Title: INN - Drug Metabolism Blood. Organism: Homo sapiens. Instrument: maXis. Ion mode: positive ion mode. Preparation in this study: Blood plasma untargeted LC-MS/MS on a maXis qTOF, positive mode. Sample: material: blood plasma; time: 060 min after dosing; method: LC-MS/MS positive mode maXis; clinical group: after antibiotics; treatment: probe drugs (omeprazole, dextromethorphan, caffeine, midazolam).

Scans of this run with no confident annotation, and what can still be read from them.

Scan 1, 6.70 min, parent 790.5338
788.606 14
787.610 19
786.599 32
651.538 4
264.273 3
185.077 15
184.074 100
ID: Best ion formula, uncertain: C45H77NO8P+.

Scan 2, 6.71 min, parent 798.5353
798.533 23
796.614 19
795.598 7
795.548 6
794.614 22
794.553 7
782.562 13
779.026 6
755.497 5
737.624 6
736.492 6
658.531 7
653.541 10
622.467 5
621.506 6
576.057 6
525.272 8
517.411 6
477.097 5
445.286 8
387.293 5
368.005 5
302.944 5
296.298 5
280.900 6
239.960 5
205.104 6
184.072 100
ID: Best ion formula, uncertain: C45H78NNaO7P+. Another ion of the same compound would help confirm this.
Peak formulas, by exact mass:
  798.533 = C45H78NNaO7P+ (precursor)
  755.497 = C43H73NaO7P+ (C2H5N lost)
  525.272 = C29H43NaO5P+
  296.298 = C19H38NO+

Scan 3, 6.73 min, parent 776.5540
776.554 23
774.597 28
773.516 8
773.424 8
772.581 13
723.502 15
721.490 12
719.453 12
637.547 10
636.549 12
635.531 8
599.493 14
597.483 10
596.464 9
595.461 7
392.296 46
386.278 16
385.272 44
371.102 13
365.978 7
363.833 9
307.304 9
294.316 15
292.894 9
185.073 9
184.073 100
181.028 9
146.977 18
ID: Best ion formula, uncertain: C45H79NO7P+.
Peak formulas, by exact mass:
  776.554 = C45H79NO7P+ (precursor)
  294.316 = C20H40N+
